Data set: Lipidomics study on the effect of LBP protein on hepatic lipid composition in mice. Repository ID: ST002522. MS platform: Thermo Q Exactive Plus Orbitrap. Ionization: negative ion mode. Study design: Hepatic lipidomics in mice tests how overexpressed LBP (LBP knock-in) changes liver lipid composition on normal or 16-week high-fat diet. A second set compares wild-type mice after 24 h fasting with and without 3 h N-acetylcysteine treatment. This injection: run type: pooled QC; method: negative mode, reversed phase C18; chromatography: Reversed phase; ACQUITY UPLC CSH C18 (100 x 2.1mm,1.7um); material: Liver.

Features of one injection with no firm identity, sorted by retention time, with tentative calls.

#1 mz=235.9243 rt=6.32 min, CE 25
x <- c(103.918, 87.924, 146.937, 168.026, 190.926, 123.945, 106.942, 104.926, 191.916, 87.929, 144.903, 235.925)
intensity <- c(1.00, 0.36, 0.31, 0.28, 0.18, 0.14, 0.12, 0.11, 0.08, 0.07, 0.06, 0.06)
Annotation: Likely inorganic or metal-containing ion.

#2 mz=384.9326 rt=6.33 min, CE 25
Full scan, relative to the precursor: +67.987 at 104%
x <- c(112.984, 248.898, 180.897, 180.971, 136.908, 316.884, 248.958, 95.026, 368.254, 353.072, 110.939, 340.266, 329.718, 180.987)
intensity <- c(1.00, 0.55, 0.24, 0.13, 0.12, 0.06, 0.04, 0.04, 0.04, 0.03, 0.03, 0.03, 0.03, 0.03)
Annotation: Likely inorganic or metal-containing ion.

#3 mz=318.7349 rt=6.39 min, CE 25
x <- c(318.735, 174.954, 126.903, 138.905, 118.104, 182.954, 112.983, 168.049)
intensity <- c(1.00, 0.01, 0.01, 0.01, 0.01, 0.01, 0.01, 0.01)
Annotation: Likely inorganic or metal-containing ion.

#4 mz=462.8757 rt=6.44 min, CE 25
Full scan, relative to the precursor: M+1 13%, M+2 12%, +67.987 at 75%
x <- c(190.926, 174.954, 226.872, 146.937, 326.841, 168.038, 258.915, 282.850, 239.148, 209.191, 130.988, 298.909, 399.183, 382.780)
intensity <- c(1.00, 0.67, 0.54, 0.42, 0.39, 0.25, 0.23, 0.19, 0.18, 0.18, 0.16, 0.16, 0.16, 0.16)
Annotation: Likely inorganic or metal-containing ion.

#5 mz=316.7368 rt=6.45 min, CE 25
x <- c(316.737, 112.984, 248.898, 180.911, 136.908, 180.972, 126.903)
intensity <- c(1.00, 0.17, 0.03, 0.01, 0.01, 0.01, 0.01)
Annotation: Likely inorganic or metal-containing ion.

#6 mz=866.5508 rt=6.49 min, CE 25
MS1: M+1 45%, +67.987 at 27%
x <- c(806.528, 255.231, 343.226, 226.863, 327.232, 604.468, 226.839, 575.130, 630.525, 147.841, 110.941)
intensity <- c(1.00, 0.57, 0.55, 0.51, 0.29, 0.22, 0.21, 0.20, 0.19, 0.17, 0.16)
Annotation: Ion formula probably C47H81NO11P-.
Fragment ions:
- 255.231 C16H31O2-
- 343.226 C22H31O3-
- 806.528 C45H77NO9P- (loss of C2H4O2)

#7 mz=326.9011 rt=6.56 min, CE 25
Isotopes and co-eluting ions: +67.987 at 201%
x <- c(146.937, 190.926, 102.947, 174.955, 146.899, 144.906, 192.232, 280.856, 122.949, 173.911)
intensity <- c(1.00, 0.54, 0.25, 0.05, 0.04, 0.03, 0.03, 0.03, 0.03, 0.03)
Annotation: Likely inorganic or metal-containing ion.

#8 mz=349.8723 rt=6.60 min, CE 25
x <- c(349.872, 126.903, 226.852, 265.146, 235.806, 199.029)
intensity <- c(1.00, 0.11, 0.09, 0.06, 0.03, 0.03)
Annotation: Likely inorganic or metal-containing ion.

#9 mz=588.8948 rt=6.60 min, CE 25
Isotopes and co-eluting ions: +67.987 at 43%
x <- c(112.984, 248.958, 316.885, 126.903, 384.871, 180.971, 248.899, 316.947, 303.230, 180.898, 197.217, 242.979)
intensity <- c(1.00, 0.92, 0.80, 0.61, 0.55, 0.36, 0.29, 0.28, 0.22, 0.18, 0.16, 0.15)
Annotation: Likely inorganic or metal-containing ion.

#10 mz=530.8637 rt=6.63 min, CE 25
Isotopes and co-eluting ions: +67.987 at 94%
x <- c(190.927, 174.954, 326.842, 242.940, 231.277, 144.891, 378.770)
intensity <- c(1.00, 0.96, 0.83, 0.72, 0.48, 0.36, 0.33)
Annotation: Likely inorganic or metal-containing ion.

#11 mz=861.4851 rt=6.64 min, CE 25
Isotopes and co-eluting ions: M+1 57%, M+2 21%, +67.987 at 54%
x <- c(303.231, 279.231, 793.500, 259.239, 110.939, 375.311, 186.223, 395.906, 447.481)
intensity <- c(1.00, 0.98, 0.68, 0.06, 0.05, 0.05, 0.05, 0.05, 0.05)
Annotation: Ion formula probably C45H75NaO12P-.
Fragment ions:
- 279.231 C18H31O2-
- 303.231 C20H31O2-

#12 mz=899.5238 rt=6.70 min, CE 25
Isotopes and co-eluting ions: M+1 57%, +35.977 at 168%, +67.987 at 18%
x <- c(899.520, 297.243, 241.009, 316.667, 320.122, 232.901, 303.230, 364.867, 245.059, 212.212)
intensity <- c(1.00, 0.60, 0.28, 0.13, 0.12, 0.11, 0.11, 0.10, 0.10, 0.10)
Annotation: Ion formula probably C47H80O14P-.

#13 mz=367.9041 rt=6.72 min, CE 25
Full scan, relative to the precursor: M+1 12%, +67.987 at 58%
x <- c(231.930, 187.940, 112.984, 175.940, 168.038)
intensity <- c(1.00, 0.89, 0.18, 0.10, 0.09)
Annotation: Likely inorganic or metal-containing ion.

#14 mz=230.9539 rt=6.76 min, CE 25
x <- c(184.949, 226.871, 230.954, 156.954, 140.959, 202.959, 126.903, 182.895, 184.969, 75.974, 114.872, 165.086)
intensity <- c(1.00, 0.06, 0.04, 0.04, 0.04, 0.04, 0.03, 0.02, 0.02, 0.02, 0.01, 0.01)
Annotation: Likely inorganic or metal-containing ion.

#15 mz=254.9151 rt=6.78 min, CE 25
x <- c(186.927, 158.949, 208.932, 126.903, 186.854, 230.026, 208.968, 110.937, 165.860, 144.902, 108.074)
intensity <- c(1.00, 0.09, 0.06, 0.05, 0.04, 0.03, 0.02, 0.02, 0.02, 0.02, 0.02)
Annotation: Likely inorganic or metal-containing ion. The spectrum may be mixed.

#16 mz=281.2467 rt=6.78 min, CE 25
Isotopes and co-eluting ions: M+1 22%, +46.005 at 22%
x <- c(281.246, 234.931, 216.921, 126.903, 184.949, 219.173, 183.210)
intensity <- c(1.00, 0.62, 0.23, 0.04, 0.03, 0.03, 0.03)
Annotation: Likely inorganic or metal-containing ion.

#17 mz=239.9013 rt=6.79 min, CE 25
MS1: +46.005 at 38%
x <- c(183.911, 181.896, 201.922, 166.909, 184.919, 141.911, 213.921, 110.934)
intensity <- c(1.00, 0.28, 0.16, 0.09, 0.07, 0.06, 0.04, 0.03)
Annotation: Likely inorganic or metal-containing ion.

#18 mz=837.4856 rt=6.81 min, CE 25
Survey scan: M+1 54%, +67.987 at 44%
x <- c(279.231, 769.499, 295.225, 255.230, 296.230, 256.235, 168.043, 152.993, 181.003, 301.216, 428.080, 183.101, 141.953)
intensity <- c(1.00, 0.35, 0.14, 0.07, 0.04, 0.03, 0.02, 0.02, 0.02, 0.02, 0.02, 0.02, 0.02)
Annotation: Ion formula probably C43H75NaO12P-.
Fragment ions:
- 255.230 C16H31O2-
- 279.231 C18H31O2-
- 295.225 C18H31O3-
- 769.499 C42H74O10P- (loss of CHNaO2)

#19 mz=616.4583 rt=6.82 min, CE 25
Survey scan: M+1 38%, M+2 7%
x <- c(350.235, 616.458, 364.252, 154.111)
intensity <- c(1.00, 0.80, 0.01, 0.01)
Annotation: Ion formula probably C34H66NO6S-. This scan alone may not settle the call.
Fragment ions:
- 350.235 C17H36NO4S-
- 616.458 precursor
Candidates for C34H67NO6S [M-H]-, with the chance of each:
- CC(C)CCCCCCCC=CCCC(O)CC(=O)NC(CS(=O)(=O)O)C(O)CCCCCCCCCCCC(C)C: 0.08
- CCCCCCCCCCCCCC=CC(O)C(CS(=O)(=O)O)NC(=O)C(O)CCCCCCCCCCCCCC: 0.03
- none of these: 0.89

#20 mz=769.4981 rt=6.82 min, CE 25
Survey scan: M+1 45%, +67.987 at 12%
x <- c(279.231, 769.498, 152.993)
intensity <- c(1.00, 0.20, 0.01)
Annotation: C42H74O10P-; most likely C42H75O10P as [M-H]-. No structure assigned. Class: Glycerophospholipids.
Fragment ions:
- 279.231 C18H31O2-
- 769.498 precursor

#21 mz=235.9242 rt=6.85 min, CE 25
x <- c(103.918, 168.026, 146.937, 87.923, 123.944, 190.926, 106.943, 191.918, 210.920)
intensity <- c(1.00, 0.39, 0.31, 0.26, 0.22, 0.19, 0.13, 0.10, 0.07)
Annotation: Likely inorganic or metal-containing ion.

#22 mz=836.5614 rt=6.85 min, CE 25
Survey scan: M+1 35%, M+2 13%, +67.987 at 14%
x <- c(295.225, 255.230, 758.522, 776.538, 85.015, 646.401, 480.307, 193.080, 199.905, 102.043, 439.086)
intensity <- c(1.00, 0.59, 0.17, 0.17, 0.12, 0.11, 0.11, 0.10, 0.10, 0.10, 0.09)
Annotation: C43H83NO12P-; most likely C42H82NO10P as [M+HCOO]-. No structure assigned.
Fragment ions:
- 295.225 C18H31O3-
- 480.307 C23H47NO7P-
- 776.538 C41H79NO10P- (loss of C2H4O2)

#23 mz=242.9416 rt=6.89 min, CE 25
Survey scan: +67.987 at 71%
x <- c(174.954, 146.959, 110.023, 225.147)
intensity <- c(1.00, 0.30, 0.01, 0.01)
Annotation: Likely inorganic or metal-containing ion. This scan alone may not settle the call.

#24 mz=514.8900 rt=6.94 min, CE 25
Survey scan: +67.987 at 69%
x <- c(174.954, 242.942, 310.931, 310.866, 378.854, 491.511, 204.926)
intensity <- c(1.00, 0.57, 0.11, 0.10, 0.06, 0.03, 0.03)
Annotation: Likely inorganic or metal-containing ion.

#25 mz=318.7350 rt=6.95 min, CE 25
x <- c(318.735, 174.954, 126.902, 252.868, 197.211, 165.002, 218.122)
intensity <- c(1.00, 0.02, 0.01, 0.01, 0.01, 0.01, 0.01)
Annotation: Likely inorganic or metal-containing ion. This scan alone may not settle the call.

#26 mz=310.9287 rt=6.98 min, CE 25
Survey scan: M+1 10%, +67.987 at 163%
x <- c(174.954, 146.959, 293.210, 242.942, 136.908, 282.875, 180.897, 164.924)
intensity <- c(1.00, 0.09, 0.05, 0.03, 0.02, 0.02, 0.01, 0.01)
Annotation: Likely inorganic or metal-containing ion.

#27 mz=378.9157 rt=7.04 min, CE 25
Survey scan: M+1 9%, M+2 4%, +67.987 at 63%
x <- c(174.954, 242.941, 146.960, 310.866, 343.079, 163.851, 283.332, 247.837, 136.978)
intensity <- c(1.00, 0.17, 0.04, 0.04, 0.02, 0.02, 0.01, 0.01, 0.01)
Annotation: Likely inorganic or metal-containing ion.

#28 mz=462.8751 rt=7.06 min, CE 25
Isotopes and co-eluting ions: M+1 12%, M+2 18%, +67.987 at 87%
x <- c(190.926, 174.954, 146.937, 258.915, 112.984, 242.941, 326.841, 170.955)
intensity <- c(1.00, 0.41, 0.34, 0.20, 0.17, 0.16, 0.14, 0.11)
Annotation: Likely inorganic or metal-containing ion.

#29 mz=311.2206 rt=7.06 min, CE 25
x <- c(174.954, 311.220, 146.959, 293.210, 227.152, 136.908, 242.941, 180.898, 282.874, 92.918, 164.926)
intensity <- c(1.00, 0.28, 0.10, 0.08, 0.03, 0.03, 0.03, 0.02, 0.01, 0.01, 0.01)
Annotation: Ion formula probably C18H31O4-. May be an in-source fragment. Much of the strong signal is not assigned to this ion. The spectrum may be mixed.
